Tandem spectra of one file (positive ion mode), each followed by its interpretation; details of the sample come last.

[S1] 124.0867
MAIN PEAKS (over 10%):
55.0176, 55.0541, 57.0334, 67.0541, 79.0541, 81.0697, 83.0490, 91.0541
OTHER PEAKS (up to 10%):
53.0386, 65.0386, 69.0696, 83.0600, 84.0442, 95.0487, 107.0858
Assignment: C6H10N3+; most likely C6H9N3 as [M+H]+. No structure assigned. RT 15.0 min.

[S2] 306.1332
MAIN PEAKS (over 10%):
70.0650 [C4H8N+], 72.0806 [C4H10N+], 98.0598 [C5H8NO+], 140.1069 [C8H14NO+]
OTHER PEAKS (up to 10%):
67.0541 [C5H7+], 69.0333, 69.0697 [C5H9+], 79.0541, 81.0697 [C6H9+], 83.0853, 91.0541, 93.0697, 95.0854 [C7H11+], 97.1010, 109.1010 [C8H13+], 114.0912, 123.1166, 126.0912 [C7H12NO+], 133.1011, 154.1225 [C9H16NO+], 168.1383, 182.1540
Assignment: [M+H]+ of C16H19NO5; a weak lead is COc1c(C=CC(=O)N2CCCC2)cc2c(c1OC)OCO2 or something close to it. Estimated probability 0.51. RT 14.8 min.
Candidates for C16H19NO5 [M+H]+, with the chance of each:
0.14 COc1c(C=CC(=O)N2CCCC2)cc2c(c1OC)OCO2
0.10 COc1cc(C=CC(=O)N2CCCC2)c(OC)c2c1OCO2
0.76 something else

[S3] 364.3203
MAIN PEAKS (over 10%):
69.0696 [C5H9+], 84.0805 [C5H10N+], 86.0961 [C5H12N+], 87.0995, 112.0754 [C6H10NO+], 113.0788
OTHER PEAKS (up to 10%):
67.0540 [C5H7+], 70.0729, 72.0805, 79.0540, 81.0696 [C6H9+], 82.0729, 85.0839, 93.0696 [C7H9+], 95.0853 [C7H11+], 96.0886, 107.0853, 109.1009, 121.1010 [C9H13+], 154.1225 [C9H16NO+], 155.1258, 347.3141
Assignment: A weak lead: FA 18:2;O amide of piperidine, C23H41NO2, [M+H]+. Estimated probability 0.56. RT 15.0 min.

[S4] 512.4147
MAIN PEAKS (over 10%):
89.0594 [C4H9O2+], 101.0706, 113.0708, 133.0858 [C6H13O3+]
OTHER PEAKS (up to 10%):
72.0804, 87.0439, 98.0598, 100.1235, 126.0908, 161.1168, 177.1122 [C8H17O4+], 196.0681, 229.2190, 236.0626, 237.0686, 256.2639 [C16H34NO+], 283.1742, 283.2632, 412.2830
Assignment: [M+NH4]+ of C26H54O8; a weak lead is Dodecylheptaglycol, CCCCCCCCCCCCOCCOCCOCCOCCOCCOCCOCCO or something close to it. Class: Organooxygen compounds. Estimated probability 0.51. RT 14.8 min.
Candidates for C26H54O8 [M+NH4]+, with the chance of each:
0.33 Dodecylheptaglycol, CCCCCCCCCCCCOCCOCCOCCOCCOCCOCCOCCO
0.67 something else

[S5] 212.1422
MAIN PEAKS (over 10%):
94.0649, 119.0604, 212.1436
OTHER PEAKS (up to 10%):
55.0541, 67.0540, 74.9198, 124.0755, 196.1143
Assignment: Best ion formula, uncertain: C15H18N+. RT 14.8 min.

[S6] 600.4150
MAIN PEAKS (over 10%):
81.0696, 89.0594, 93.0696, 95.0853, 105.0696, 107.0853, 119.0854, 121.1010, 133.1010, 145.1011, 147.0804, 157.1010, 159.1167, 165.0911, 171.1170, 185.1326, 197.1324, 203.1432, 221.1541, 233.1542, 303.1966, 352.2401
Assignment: Best ion formula, uncertain: C40H55O4+. What was isolated is the M+1 isotope of that ion. Estimated probability 0.58. RT 14.8 min.

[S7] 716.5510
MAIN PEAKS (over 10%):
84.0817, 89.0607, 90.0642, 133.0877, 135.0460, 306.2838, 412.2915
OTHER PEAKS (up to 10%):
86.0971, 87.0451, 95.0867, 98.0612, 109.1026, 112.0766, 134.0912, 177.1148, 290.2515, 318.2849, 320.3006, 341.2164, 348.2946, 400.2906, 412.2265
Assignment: Best ion formula, uncertain: C36H78NO12+. RT 14.9 min.

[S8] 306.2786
MAIN PEAKS (over 10%):
70.0648 [C4H8N+], 72.0804 [C4H10N+], 98.0597 [C5H8NO+], 140.1069 [C8H14NO+]
OTHER PEAKS (up to 10%):
67.0539 [C5H7+], 69.0331, 69.0695 [C5H9+], 81.0695 [C6H9+], 83.0852, 93.0695, 95.0852 [C7H11+], 109.1009 [C8H13+], 114.0911, 123.1166, 126.0911, 133.1010, 154.1226 [C9H16NO+], 168.1384 [C10H18NO+], 182.1541, 196.1701, 235.0609, 306.2804 [precursor]
Assignment: A weak lead: FA 16:2 amide of pyrrolidine, C20H35NO, [M+H]+. Estimated probability 0.62. RT 14.8 min.

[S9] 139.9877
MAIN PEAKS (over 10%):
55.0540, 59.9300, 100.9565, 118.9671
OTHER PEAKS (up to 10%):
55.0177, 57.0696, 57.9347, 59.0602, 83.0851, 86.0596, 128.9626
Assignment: Reads as inorganic or metal-containing ion. This scan alone may not settle the call. Estimated probability 0.78. RT 15.0 min.

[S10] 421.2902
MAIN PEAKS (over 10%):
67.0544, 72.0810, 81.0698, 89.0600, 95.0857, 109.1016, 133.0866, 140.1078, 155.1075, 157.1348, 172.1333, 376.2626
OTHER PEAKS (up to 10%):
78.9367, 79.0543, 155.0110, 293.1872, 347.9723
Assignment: By mass alone: 172.1333 C9H18NO2+, 95.0857 C7H11+, 89.0600 C4H9O2+, 81.0698 C6H9+, 79.0543 C6H7+, 72.0810 C4H10N+, 67.0544 C5H7+. Often a marker: 89.0600 (polyethylene glycol unit); isomers are possible. RT 14.9 min.

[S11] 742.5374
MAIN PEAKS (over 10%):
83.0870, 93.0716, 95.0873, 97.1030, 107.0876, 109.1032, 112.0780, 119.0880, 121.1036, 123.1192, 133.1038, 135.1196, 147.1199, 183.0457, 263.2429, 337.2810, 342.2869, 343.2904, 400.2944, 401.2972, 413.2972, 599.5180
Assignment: The ion is C41H77NO8P+. Some main peaks are unassigned, so the spectrum may be mixed. RT 14.7 min.

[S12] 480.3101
MAIN PEAKS (over 10%):
72.0804 [C4H10N+], 89.0594, 98.0597 [C5H8NO+], 126.0911 [C7H12NO+], 165.0546 [C9H9O3+]
OTHER PEAKS (up to 10%):
70.0648 [C4H8N+], 81.0696, 95.0852, 107.0854, 109.1008, 121.1010, 123.1165, 133.0858, 147.1168, 149.1323, 203.1795, 205.0497 [C11H9O4+], 206.1542, 229.1956, 239.1494, 276.1237, 328.2638
Assignment: Best ion formula, uncertain: C30H42NO4+. Estimated probability 0.83. RT 15.0 min.

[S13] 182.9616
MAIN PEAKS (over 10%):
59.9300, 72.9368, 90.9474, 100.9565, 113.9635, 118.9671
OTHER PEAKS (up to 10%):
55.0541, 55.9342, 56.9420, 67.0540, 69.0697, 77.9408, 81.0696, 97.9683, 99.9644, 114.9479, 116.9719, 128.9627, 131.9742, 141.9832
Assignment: Reads as inorganic or metal-containing ion. Estimated probability 0.80. RT 14.8 min.

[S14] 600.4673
MAIN PEAKS (over 10%):
81.0696 [C6H9+], 89.0594 [C4H9O2+], 93.0696 [C7H9+], 95.0853 [C7H11+], 105.0695 [C8H9+], 107.0853 [C8H11+], 119.0853 [C9H11+], 121.1011 [C9H13+], 133.0858 [C6H13O3+], 133.1012 [C10H13+], 145.1012 [C11H13+], 147.0803 [C10H11O+], 157.1010 [C12H13+], 159.1167 [C12H15+], 165.0909 [C10H13O2+], 171.1169 [C13H15+], 185.1326 [C14H17+], 197.1324 [C15H17+], 203.1432 [C14H19O+], 221.1541 [C14H21O2+], 303.1966, 352.2399
Assignment: [M+NH4]+ of C30H62O10; probably Polidocanol, CCCCCCCCCCCCOCCOCCOCCOCCOCCOCCOCCOCCOCCO or a near isomer. Estimated probability 0.77. RT 14.9 min.
Candidates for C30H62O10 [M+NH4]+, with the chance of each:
0.28 Polidocanol, CCCCCCCCCCCCOCCOCCOCCOCCOCCOCCOCCOCCOCCO
0.72 something else

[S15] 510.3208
MAIN PEAKS (over 10%):
70.0649 [C4H8N+], 72.0805 [C4H10N+], 89.0594, 95.0852 [C7H11+], 98.0597 [C5H8NO+], 107.0851 [C8H11+], 126.0910 [C7H12NO+], 195.0647 [C10H11O4+], 206.1538 [C13H20NO+], 229.1949 [C17H25+], 235.0600 [C12H11O5+], 306.1332 [C16H20NO5+], 328.2628 [C22H34NO+]
OTHER PEAKS (up to 10%):
109.1008 [C8H13+], 121.1008 [C9H13+], 133.0854, 135.0802 [C9H11O+], 147.1165 [C11H15+], 149.1321 [C11H17+], 180.0409, 205.0857 [C12H13O3+], 209.0805 [C11H13O4+]
Assignment: Best ion formula, uncertain: C31H44NO5+. The call may need more than this one scan. Estimated probability 0.51. RT 14.7 min.

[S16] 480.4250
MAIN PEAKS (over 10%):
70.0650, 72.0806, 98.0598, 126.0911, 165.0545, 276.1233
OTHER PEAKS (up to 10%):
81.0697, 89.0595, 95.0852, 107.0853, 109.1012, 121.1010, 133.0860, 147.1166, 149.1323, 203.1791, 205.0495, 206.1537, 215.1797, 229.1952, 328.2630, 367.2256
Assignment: The ion is C26H58NO6+. This scan alone may not settle the call. Estimated probability 0.93. RT 15.0 min.

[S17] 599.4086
MAIN PEAKS (over 10%):
79.0541 [C6H7+], 81.0698 [C6H9+], 83.0855 [C6H11+], 93.0698 [C7H9+], 95.0855 [C7H11+], 97.0647 [C6H9O+], 105.0699 [C8H9+], 107.0855 [C8H11+], 109.1011 [C8H13+], 119.0856 [C9H11+], 121.1012 [C9H13+], 133.1013 [C10H13+], 135.1170 [C10H15+], 139.1118 [C9H15O+], 145.1013 [C11H13+], 147.0805 [C10H11O+], 157.1011 [C12H13+], 159.1167 [C12H15+], 165.0912 [C10H13O2+], 181.1225 [C11H17O2+], 203.1431 [C14H19O+], 221.1541 [C14H21O2+]
Assignment: Best ion formula, uncertain: C40H55O4+. Estimated probability 0.81. RT 15.0 min.

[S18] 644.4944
MAIN PEAKS (over 10%):
87.0437 [C4H7O2+], 89.0594 [C4H9O2+], 133.0857 [C6H13O3+]
OTHER PEAKS (up to 10%):
154.1895, 177.1133, 422.2698, 431.5010, 444.2014
Assignment: C32H70NO11+; most likely C32H66O11 as [M+NH4]+. No structure assigned. Class: Organooxygen compounds. Estimated probability 0.87. RT 14.8 min.
Candidates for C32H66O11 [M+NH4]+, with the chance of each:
0.20 CCCCCCCCCCCCOCCOCCOCCOCCOCCOCCOCCOCCOCCOCCO
0.06 CC(C)CC(C)CC(CC(C)C)OCCOCCOCCOCCOCCOCCOCCOCCOCCOCCO
0.04 CCCCCCCCCCC(C)OCCOCCOCCOCCOCCOCCOCCOCCOCCOCCO (in silico)
0.70 something else

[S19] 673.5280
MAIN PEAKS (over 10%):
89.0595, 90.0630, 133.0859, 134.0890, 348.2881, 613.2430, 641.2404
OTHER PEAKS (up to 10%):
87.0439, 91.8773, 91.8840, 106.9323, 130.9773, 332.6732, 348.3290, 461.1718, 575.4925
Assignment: By mass alone: 133.0859 C6H13O3+, 89.0595 C4H9O2+, 87.0439 C4H7O2+. Often a marker: 133.0859 (polyethylene glycol unit), 89.0595 (polyethylene glycol unit); isomers are possible. RT 15.0 min.

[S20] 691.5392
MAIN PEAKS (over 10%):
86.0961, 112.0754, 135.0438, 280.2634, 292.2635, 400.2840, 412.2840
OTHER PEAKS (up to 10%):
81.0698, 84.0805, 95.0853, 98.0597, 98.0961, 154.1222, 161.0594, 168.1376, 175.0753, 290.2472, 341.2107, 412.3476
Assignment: Formula candidates: C44H71N2O4+, score 0.10. By mass alone: 112.0754 C6H10NO+, 98.0961 C6H12N+, 98.0597 C5H8NO+, 86.0961 C5H12N+, 84.0805 C5H10N+. Often a marker: 86.0961 (leucine or isoleucine immonium); isomers are possible. RT 14.7 min.

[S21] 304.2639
MAIN PEAKS (over 10%):
67.0544 [C5H7+], 70.0653 [C4H8N+], 72.0810 [C4H10N+], 81.0702 [C6H9+], 91.0546 [C7H7+], 93.0703 [C7H9+], 98.0605 [C5H8NO+]
OTHER PEAKS (up to 10%):
58.0654, 69.0701, 79.0545 [C6H7+], 81.0339, 95.0859 [C7H11+], 105.0705, 107.0860 [C8H11+], 109.1017 [C8H13+], 121.1018 [C9H13+], 124.0763 [C7H10NO+], 126.0920 [C7H12NO+], 135.0811, 135.1177, 152.1080, 304.2662 [precursor]
Assignment: A weak lead: FA 16:3 amide of pyrrolidine, C20H33NO, [M+H]+. Estimated probability 0.80. RT 14.7 min.

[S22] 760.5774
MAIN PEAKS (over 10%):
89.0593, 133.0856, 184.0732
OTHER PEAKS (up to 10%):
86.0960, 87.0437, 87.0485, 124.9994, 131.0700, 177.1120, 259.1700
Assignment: Best ion formula, uncertain: C42H81NO8P+. What was isolated is the M+2 isotope of that ion. Estimated probability 0.51. RT 14.8 min.

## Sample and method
Organism: Piper
Instrument: Orbitrap ID-X
Preparation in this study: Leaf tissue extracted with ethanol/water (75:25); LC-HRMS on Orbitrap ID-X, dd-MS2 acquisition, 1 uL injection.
Sample: material: leaf; method: LC-HRMS Orbitrap ID-X, dd-MS2, 1 uL injection; extract: ethanol/water 75:25
Study: Piper Plants LC-HRMS Screening
Keywords: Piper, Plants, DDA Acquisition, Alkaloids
